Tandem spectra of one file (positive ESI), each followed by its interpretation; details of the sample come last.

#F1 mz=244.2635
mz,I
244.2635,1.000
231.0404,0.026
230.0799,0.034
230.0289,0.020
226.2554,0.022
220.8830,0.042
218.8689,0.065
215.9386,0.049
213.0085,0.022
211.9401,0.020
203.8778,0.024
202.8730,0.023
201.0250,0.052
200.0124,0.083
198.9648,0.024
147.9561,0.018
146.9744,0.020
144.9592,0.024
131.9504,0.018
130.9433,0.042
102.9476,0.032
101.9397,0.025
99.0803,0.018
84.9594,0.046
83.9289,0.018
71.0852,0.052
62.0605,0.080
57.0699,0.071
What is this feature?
C15H34NO+; most likely C15H33NO as [M+H]+. No structure assigned. The spectrum may be mixed. It comes off at 14.4 min. Collision energy 32.

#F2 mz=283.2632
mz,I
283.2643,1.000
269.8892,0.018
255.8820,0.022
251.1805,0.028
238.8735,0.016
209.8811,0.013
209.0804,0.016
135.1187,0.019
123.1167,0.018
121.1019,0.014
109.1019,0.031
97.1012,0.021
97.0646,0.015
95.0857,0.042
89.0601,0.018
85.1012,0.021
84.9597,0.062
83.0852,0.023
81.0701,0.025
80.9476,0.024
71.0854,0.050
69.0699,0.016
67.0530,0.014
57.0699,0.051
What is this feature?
Low-mass fragments fit 123.1167 C9H15+, 109.1019 C8H13+, 97.1012 C7H13+, 97.0646 C6H9O+, 95.0857 C7H11+, 89.0601 C4H9O2+, 85.1012 C6H13+, 83.0852 C6H11+, 81.0701 C6H9+, 71.0854 C5H11+, 69.0699 C5H9+, 57.0699 C4H9+. Commonly read as 89.0601 (polyethylene glycol unit), though other structures fit. It comes off at 14.4 min. Collision energy 32.

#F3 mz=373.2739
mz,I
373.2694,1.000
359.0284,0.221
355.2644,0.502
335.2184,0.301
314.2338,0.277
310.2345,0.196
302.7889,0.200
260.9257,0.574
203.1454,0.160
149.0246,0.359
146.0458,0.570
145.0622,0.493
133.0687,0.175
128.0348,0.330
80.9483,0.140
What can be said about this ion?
Losses from the precursor: H2O to 355.2644. Low-mass fragments fit 128.0348 C5H6NO3+. It comes off at 14.4 min. Collision energy 32.

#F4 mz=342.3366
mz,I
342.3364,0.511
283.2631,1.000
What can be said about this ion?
[M]+ of C21H44NO2; a weak lead is hexadecanoylcholine, CCCCCCCCCCCCCCCC(=O)OCC[N+](C)(C)C or something close to it. Likely class: Organonitrogen compounds. (p = 0.52). It comes off at 14.4 min. Collision energy 32.
Fragment ions: 342.3364 = C21H44NO2+ precursor; 283.2631 = C18H35O2+ (loss of C3H9N)
Ranked candidates for C21H44NO2 [M]+: 0.41 hexadecanoylcholine, CCCCCCCCCCCCCCCC(=O)OCC[N+](C)(C)C; 0.59 other

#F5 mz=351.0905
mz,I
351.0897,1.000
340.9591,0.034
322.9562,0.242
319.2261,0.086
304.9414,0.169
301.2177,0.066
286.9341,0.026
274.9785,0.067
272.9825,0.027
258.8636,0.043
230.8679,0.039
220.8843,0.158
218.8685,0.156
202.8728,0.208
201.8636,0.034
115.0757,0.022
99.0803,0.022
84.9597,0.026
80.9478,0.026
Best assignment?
Low-mass fragments fit 115.0757 C6H11O2+, 99.0803 C6H11O+. It comes off at 14.4 min. Collision energy 32.

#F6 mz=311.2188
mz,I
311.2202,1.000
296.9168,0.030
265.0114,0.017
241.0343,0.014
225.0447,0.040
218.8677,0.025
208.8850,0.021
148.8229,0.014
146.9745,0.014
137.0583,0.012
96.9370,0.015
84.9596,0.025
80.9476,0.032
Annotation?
Best ion formula, uncertain: C16H32NaO4+. A better scan would help confirm this. It comes off at 14.4 min. Collision energy 32.

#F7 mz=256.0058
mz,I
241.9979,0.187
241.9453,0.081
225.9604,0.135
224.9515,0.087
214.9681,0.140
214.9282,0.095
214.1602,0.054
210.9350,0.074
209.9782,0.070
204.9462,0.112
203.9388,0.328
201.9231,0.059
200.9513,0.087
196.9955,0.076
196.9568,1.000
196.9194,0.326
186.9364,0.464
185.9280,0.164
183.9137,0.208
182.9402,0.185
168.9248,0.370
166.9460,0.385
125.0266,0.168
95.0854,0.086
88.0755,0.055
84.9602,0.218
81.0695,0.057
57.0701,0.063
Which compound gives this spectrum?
Reads as inorganic or metal-containing ion. (p = 0.80). It comes off at 14.4 min. Collision energy 32.

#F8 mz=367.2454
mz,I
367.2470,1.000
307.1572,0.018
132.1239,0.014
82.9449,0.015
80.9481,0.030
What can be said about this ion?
Best ion formula, uncertain: C19H36NaO5+. This ion alone may not settle the call. It comes off at 14.4 min. Collision energy 32.

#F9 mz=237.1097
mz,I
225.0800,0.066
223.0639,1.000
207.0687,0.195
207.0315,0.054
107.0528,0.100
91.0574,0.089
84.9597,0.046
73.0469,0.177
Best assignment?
Reads as siloxane background ion. (p = 0.95) The spectrum may be mixed. It comes off at 14.4 min. Collision energy 32.

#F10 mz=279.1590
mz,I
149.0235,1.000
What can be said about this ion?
[M+H]+ of C16H22O4; a weak lead is Dibutyl phthalate, CCCCOC(=O)c1ccccc1C(=O)OCCCC or something close to it. Likely class: Benzene and substituted derivatives. (p = 0.67). It comes off at 14.4 min. Collision energy 32.
Fragment ions: 149.0235 = C8H5O3+
Ranked candidates for C16H22O4 [M+H]+: 0.67 Dibutyl phthalate, CCCCOC(=O)c1ccccc1C(=O)OCCCC; 0.09 Diisobutyl phthalate, CC(C)COC(=O)c1ccccc1C(=O)OCC(C)C; 0.24 other

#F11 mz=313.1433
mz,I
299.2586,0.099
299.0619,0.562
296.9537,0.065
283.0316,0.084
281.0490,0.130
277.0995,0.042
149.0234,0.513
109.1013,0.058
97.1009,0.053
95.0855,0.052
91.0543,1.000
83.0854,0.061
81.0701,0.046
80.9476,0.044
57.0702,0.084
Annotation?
Low-mass fragments fit 109.1013 C8H13+, 97.1009 C7H13+, 95.0855 C7H11+, 91.0543 C7H7+, 83.0854 C6H11+, 57.0702 C4H9+. Commonly read as 91.0543 (benzyl or tropylium), though other structures fit. The spectrum may be mixed. It comes off at 14.4 min. Collision energy 32.

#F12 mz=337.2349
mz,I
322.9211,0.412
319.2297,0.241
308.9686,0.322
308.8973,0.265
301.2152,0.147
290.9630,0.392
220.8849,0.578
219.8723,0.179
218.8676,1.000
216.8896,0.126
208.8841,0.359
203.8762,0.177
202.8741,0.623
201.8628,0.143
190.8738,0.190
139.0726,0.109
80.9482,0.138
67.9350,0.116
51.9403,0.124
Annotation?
Ion formula C18H34NaO4+; adduct and structure open. This ion alone may not settle the call. The spectrum may be mixed. It comes off at 14.4 min. Collision energy 32.

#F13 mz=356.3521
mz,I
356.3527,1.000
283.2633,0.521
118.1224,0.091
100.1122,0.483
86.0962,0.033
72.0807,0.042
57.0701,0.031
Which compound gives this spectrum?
[M+H]+ of C22H45NO2; probably 2-(diethylamino)ethyl hexadecanoate, CCCCCCCCCCCCCCCC(=O)OCCN(CC)CC or a near isomer. Likely class: Fatty Acyls. (p = 0.74). It comes off at 14.4 min. Collision energy 32.
Fragment ions: 356.3527 = C22H46NO2+ precursor; 283.2633 = C18H35O2+ (loss of C4H11N); 118.1224 = C6H16NO+; 100.1122 = C6H14N+; 86.0962 = C5H12N+; 72.0807 = C4H10N+; 57.0701 = C4H9+
Ranked candidates for C22H45NO2 [M+H]+: 0.74 2-(diethylamino)ethyl hexadecanoate, CCCCCCCCCCCCCCCC(=O)OCCN(CC)CC; 0.26 other

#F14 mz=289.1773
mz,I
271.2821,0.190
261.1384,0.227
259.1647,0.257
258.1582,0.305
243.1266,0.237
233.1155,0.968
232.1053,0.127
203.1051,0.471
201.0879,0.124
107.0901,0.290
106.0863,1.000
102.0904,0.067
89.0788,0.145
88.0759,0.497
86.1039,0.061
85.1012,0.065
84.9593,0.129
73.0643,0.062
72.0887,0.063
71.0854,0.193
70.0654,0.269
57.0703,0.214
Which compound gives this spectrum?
Losses from the precursor: C4H8 to 233.1155. Low-mass fragments fit 106.0863 C4H12NO2+, 88.0759 C4H10NO+, 85.1012 C6H13+, 71.0854 C5H11+, 70.0654 C4H8N+, 57.0703 C4H9+. Commonly read as 70.0654 (proline immonium), though other structures fit. The spectrum may be mixed. It comes off at 14.4 min. Collision energy 32.

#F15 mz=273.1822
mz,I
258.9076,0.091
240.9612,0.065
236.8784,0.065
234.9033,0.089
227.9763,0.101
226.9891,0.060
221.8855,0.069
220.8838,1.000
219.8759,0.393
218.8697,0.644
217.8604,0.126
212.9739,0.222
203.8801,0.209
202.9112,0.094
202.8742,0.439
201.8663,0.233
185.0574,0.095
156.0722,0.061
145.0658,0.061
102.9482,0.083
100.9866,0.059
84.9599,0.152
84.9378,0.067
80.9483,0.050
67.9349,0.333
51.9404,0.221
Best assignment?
Reads as inorganic or metal-containing ion. (p = 0.80). It comes off at 14.4 min. Collision energy 32.

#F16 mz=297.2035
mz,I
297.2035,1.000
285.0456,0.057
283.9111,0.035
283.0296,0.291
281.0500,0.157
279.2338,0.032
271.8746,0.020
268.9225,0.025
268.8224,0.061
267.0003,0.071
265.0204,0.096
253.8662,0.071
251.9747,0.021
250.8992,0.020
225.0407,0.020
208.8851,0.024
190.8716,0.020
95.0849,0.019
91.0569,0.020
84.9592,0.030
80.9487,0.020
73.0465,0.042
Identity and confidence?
Reads as siloxane background ion. A better scan would help confirm this. (p = 0.93) The spectrum may be mixed. It comes off at 14.4 min. Collision energy 32.

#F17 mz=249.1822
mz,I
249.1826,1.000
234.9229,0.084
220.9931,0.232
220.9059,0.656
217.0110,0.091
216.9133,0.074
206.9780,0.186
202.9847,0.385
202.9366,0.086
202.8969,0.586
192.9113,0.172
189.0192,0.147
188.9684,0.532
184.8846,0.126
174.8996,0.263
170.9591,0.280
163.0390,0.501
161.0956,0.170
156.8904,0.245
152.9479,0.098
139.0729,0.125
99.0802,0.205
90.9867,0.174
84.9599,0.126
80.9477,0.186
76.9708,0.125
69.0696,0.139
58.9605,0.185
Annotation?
Reads as inorganic or metal-containing ion. (p = 0.80) The spectrum may be mixed. It comes off at 14.5 min. Collision energy 32.

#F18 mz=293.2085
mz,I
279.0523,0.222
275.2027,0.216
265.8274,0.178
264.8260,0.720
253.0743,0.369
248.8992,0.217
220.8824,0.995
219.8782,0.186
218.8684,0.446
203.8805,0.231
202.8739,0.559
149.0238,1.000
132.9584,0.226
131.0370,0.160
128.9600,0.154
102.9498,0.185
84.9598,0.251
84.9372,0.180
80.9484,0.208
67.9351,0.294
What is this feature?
Reads as inorganic or metal-containing ion. (p = 0.80). It comes off at 14.5 min. Collision energy 32.

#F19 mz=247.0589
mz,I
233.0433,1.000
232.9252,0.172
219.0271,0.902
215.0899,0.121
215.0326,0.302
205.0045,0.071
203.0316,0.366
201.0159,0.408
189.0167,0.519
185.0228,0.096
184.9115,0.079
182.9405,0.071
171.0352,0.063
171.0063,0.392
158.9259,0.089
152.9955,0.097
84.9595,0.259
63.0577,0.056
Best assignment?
Losses from the precursor: C2H4 to 219.0271, CH4O to 215.0326. Tentative formulas, best first: C7H12N4O4P+ (48% of fragment height). It comes off at 14.5 min. Collision energy 32.

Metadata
Instrument: Thermo Q Exactive HF-X Orbitrap
Study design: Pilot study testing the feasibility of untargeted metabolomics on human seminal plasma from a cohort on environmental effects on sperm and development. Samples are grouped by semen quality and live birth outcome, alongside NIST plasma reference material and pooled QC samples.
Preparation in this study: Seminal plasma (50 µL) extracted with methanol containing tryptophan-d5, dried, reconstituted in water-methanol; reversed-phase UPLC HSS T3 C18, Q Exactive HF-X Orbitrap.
Run type: pooled QC
This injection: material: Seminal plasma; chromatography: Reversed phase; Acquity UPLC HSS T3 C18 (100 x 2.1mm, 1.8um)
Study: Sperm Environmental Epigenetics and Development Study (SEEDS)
